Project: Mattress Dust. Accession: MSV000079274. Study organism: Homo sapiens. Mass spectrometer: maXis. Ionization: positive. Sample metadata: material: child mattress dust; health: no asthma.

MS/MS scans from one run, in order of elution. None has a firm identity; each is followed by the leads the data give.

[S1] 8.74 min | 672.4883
* 133.086 5% C6H13O3+
* 177.112 2%
* 227.200 100% C14H27O2+
* 228.203 15%
* 229.206 3%
* 241.216 3%
* 271.224 3%
Assignment: [M+NH4]+ of C33H66O12; probably CCCCCCCCCCCC(=O)OCCOCCOCCOCCOCCOCCOCCOCCOCCOCCOC or a near isomer.
Candidates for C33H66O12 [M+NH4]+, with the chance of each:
CCCCCCCCCCCC(=O)OCCOCCOCCOCCOCCOCCOCCOCCOCCOCCOC (0.76)
none of these (0.24)

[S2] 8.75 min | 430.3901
* 311.295 100% C20H39O2+ loss of C5H13NO2
* 312.297 23%
* 313.300 3%
* 324.325 12% C21H42NO+ loss of C4H10O3
* 325.328 13%
* 430.389 9% C25H52NO4+ precursor
Assignment: [M]+ of C25H52NO4; a weak lead is bis(2-hydroxyethyl)-methyl-(2-octadecanoyloxyethyl)azanium, CCCCCCCCCCCCCCCCCC(=O)OCC[N+](C)(CCO)CCO or something close to it.
Candidates, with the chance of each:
bis(2-hydroxyethyl)-methyl-(2-octadecanoyloxyethyl)azanium, CCCCCCCCCCCCCCCCCC(=O)OCC[N+](C)(CCO)CCO as [M]+ (0.61)
2-(2-prop-2-enoxyethoxy)ethyl octadecanoate, C=CCOCCOCCOC(=O)CCCCCCCCCCCCCCCCC as [M+NH4]+ (0.04)
2-[2-[2-(methylamino)ethoxy]ethoxy]ethyl octadecanoate, CCCCCCCCCCCCCCCCCC(=O)OCCOCCOCCNC as [M+H]+ (0.03)
none of these (0.32)

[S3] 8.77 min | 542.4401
* 125.093 2%
* 171.101 2%
* 215.127 99% C11H19O4+
* 216.131 11%
* 217.132 4%
* 283.263 100% C18H35O2+
* 284.265 27%
* 285.268 2%
* 311.294 4%
* 542.441 24% C31H60NO6+ precursor
Assignment: Best ion formula, uncertain: C31H60NO6+.
Candidates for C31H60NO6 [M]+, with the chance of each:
CCCCCCCCCCCCCCCC(=O)OCC[N+](C)(C)CCOC(=O)CCCCCCCC(=O)O (in silico) (0.15)
none of these (0.85)

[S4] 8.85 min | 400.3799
* 311.295 100% C20H39O2+ loss of C4H11NO
* 312.297 17%
* 313.300 2%
* 341.305 40% C21H41O3+ loss of C3H9N
* 342.307 7%
* 400.379 63% C24H50NO3+ precursor
Assignment: Likely formula C24H50NO3 ([M]+, ion C24H50NO3+).

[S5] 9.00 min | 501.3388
* 301.162 18% C13H26NaO6+
* 302.165 4%
* 415.184 2%
* 433.194 2%
* 434.191 2%
* 451.203 3%
* 501.340 100% C25H50NaO8+ precursor
Assignment: Likely formula C25H50O8 ([M+Na]+, ion C25H50NaO8+).
Candidates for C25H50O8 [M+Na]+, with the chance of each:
CCCCCCCCCCCC(=O)OCCOCCOCCOCCOCCOCCOC (0.27)
none of these (0.73)

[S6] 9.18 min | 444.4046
* 311.294 100% C20H39O2+ loss of C6H15NO2
* 312.297 22%
* 313.300 3%
* 444.404 11% C26H54NO4+ precursor
Assignment: Best ion formula, uncertain: C26H54NO4+.
Candidates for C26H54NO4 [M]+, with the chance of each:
CCCCCCCCCCCCCCCCCC(=O)OCC[N+](C)(C)CCOCCO (in silico) (0.11)
none of these (0.89)

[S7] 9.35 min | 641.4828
* 133.085 9% C6H13O3+
* 177.112 8% C8H17O4+
* 255.232 100% C16H31O2+
* 256.234 19%
Assignment: Best ion formula, uncertain: C33H69O11+. The call may need more than this one scan.
Candidates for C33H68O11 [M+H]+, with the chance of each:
C13-Alcohol-10-ethoxylate, CCCCCCCCCCCCCOCCOCCOCCOCCOCCOCCOCCOCCOCCOCCO (0.25)
none of these (0.75)

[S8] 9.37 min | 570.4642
* 125.097 6% C8H13O+
* 133.085 19% C6H13O3+
* 177.112 12% C8H17O4+
* 199.129 7%
* 215.127 83% C11H19O4+
* 216.131 8%
* 297.276 6% C19H37O2+
* 311.294 100% C20H39O2+
* 312.297 22%
* 570.471 26%
Assignment: Likely formula C29H60O9 ([M+NH4]+, ion C29H64NO9+). A better scan would help confirm this.
Candidates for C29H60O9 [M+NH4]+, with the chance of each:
CCCCCCCCCCCCCOCCOCCOCCOCCOCCOCCOCCOCCO (0.23)
CC(C)CCCCCCCCCCOCCOCCOCCOCCOCCOCCOCCOCCO (0.08)
none of these (0.69)

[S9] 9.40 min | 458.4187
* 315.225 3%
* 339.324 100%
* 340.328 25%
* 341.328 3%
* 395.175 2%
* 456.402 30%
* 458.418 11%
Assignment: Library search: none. Ranked ion formulas (unconfirmed): C27H56NO4+ (68% of fragment height).

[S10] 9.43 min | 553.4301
* 133.087 6% C6H13O3+
* 177.114 4%
* 255.231 100% C16H31O2+
* 256.232 25%
* 311.291 5%
Assignment: Best ion formula, uncertain: C29H61O9+. This ion alone may not settle the call.

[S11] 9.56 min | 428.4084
* 111.116 4% C8H15+
* 142.937 8%
* 311.297 6% C20H39O2+ loss of C6H15NO
* 324.325 7% C21H42NO+ loss of C5H12O2
* 339.325 100% C22H43O2+ loss of C4H11NO
* 340.328 31%
* 341.328 4%
* 369.334 31% C23H45O3+ loss of C3H9N
* 370.342 10%
* 428.408 69% C26H54NO3+ precursor
Assignment: Likely formula C26H54NO3 ([M]+, ion C26H54NO3+).
Candidates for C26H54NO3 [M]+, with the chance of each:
CCCCCCCCCCCCCCCCCCCC(=O)OCC[N+](C)(C)CCO (in silico) (0.17)
none of these (0.83)

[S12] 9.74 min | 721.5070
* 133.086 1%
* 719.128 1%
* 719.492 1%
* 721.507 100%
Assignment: Best ion formula, uncertain: C36H74NaO12+. This ion alone may not settle the call.

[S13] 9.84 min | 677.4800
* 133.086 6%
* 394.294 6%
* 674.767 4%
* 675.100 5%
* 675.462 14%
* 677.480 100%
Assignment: Best ion formula, uncertain: C34H70NaO11+. This ion alone may not settle the call.

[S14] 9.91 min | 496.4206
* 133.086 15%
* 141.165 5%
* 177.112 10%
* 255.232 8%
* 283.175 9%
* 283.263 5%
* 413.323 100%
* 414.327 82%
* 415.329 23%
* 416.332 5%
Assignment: Composition C26H58NO7+; not identified further. Some main peaks are unassigned, so the spectrum may be mixed.

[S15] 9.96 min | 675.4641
* 147.100 3% C7H15O3+
* 177.113 3% C8H17O4+
* 672.937 3%
* 673.431 3%
* 675.467 100% C34H68NaO11+ precursor
Assignment: [M+Na]+ of C34H68O11; a weak lead is CCCCCCCCCCCCCCCC(=O)OCCOCCOCCOCCOCCOCCOCCOCCOCCO or something close to it. This ion alone may not settle the call.

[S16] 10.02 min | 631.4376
* 311.296 4% C20H39O2+
* 403.229 4% C18H36NaO8+
* 631.438 100% C32H64NaO10+ precursor
Assignment: [M+Na]+ of C32H64O10; a weak lead is CCCCCCCCCCCCCCCC(=O)OCCOCCOCCOCCOCCOCCOCCOCCO or something close to it. This ion alone may not settle the call.

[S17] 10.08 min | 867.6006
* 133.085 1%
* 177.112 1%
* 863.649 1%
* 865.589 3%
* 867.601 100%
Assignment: Best ion formula, uncertain: C43H88NaO15+. A better scan would help confirm this.

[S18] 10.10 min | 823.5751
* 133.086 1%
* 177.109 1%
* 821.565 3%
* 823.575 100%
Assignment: Best ion formula, uncertain: C41H84NaO14+. This ion alone may not settle the call.

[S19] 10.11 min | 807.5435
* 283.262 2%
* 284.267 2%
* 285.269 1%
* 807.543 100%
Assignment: [M+Na]+ of C40H80O14; a weak lead is CCCCCCCCCCCCCCCC(=O)OCCOCCOCCOCCOCCOCCOCCOCCOCCOCCOCCOCCO or something close to it.

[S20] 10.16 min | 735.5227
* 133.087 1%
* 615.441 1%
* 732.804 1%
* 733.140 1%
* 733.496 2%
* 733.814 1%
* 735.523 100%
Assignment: Composition C37H76NaO12+; not identified further. This ion alone may not settle the call.

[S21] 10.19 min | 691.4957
* 133.086 1% C6H13O3+
* 311.294 1% C20H39O2+
* 689.474 1%
* 691.496 100% C35H72NaO11+ precursor
Assignment: Likely formula C35H72O11 ([M+Na]+, ion C35H72NaO11+). This ion alone may not settle the call.

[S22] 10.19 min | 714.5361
* 133.086 12% C6H13O3+
* 134.089 2%
* 177.111 9% C8H17O4+
* 283.262 100% C18H35O2+
* 284.266 17%
* 285.273 4%
* 633.450 8% C34H65O10+ loss of C2H11NO2
Assignment: [M+NH4]+ of C36H72O12; probably CCCCCCCCCCCCCCCC(=O)OCCOCCOCCOCCOCCOCCOCCOCCOCCOCCO or a near isomer.
Candidates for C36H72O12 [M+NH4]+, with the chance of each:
CCCCCCCCCCCCCCCC(=O)OCCOCCOCCOCCOCCOCCOCCOCCOCCOCCO (0.73)
none of these (0.27)

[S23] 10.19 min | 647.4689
* 133.085 5% C6H13O3+
* 144.076 3%
* 166.086 2%
* 177.109 5%
* 333.184 1%
* 377.219 2% C16H34NaO8+
* 645.417 1%
* 647.469 100% C33H68NaO10+ precursor
Assignment: Likely formula C33H68O10 ([M+Na]+, ion C33H68NaO10+). A better scan would help confirm this.
Candidates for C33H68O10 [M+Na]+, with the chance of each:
CCCCCCCCCCCCCCCOCCOCCOCCOCCOCCOCCOCCOCCOCCO (0.28)
CCCCCCCCCCCCCOCCOCCOCCOCCOCCOCCOCCOCCOCCOCC (0.08)
CCCCCCCCCCCCOCC(C)OCC(C)OCC(C)OCCOCCOCCOCCOCCOCCO (0.04)
none of these (0.60)

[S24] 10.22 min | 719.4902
* 133.088 9% C6H13O3+
* 311.286 5%
* 650.415 5%
* 716.456 4%
* 719.491 100% C36H72NaO12+ precursor
Assignment: [M+Na]+ of C36H72O12; a weak lead is CCCCCCCCCCCCCCCC(=O)OCCOCCOCCOCCOCCOCCOCCOCCOCCOCCO or something close to it. Likely class: Fatty Acyls. This ion alone may not settle the call.

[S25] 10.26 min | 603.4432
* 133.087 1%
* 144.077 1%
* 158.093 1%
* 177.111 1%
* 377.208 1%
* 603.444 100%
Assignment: Likely formula C31H64O9 ([M+Na]+, ion C31H64NaO9+).
Candidates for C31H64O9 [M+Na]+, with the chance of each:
CCCCCCCCCCCCCOCCOCCOCCOCCOCCOCCOCCOCCOCC (0.16)
CCCCCCCCCCCCCCCOCCOCCOCCOCCOCCOCCOCCOCCO (0.05)
CCCCCCCCCCCCOCC(C)OCC(C)OCC(C)OCCOCCOCCOCCOCCO (0.04)
none of these (0.75)

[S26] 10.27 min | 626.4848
* 133.085 10% C6H13O3+
* 177.112 6% C8H17O4+
* 255.231 18% C16H31O2+
* 256.234 5%
* 279.228 6%
* 283.263 100% C18H35O2+
* 284.266 20%
* 307.261 4% C20H35O2+
* 311.292 7% C20H39O2+
* 624.555 15%
Assignment: [M+NH4]+ of C32H64O10; probably CCCCCCCCCCCCCCCC(=O)OCCOCCOCCOCCOCCOCCOCCOCCO or a near isomer.
Candidates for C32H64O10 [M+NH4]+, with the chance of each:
CCCCCCCCCCCCCCCC(=O)OCCOCCOCCOCCOCCOCCOCCOCCO (0.76)
none of these (0.24)

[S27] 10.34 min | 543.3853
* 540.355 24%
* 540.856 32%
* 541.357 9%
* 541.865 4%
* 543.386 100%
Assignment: Best ion formula, uncertain: C28H56NaO8+. This ion alone may not settle the call.

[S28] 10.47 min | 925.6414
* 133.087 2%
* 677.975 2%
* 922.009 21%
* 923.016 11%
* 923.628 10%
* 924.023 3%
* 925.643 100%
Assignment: Best ion formula, uncertain: C46H94NaO16+. This ion alone may not settle the call.

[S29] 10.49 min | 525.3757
* 171.137 22% C10H19O2+
* 172.139 4%
* 199.170 12% C12H23O2+
* 211.089 3%
* 283.263 11% C18H35O2+
* 284.263 4%
* 311.294 24% C20H39O2+
* 312.299 5%
* 525.375 100% C28H54NaO7+ precursor
Assignment: Likely formula C28H54O7 ([M+Na]+, ion C28H54NaO7+). A better scan would help confirm this.

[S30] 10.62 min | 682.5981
* 245.225 4% C18H29+
* 263.235 5% C18H31O+
* 283.263 100% C18H35O2+
* 284.266 19%
* 297.277 5% C19H37O2+
* 307.262 30% C20H35O2+
* 308.266 8%
* 311.292 5% C20H39O2+
* 325.274 10% C20H37O3+
* 682.596 41% C41H80NO6+ precursor
Assignment: Best ion formula, uncertain: C41H80NO6+.

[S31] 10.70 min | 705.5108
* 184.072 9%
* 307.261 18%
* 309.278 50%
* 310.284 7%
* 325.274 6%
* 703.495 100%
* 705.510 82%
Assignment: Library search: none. Ranked ion formulas (unconfirmed): C38H73O11+ (100% of fragment height).

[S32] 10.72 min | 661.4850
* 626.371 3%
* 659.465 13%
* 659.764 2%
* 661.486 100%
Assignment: Composition C34H70NaO10+; not identified further. This ion alone may not settle the call.

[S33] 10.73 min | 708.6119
* 133.086 9%
* 307.262 34% C20H35O2+
* 308.265 11%
* 309.278 100% C20H37O2+
* 310.282 26%
* 311.284 10%
* 323.293 24% C21H39O2+
* 705.509 24%
* 706.513 17%
* 708.614 42% C43H82NO6+ precursor
Assignment: Best ion formula, uncertain: C43H82NO6+.

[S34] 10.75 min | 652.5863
* 245.225 5% C18H29+
* 263.238 7% C18H31O+
* 283.263 100% C18H35O2+
* 284.266 23%
* 285.271 5%
* 307.261 38% C20H35O2+
* 308.265 5%
* 311.294 8% C20H39O2+
* 325.273 9% C20H37O3+
* 652.587 49% C40H78NO5+ precursor
Assignment: Likely formula C40H74O5 ([M+NH4]+, ion C40H78NO5+).
Candidates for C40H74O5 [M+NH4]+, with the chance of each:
CCCCCC=CCC=CCCCCCCCC(=O)OCCOCCOC(=O)CCCCCCCCCCCCCCCCC (in silico) (0.16)
none of these (0.84)
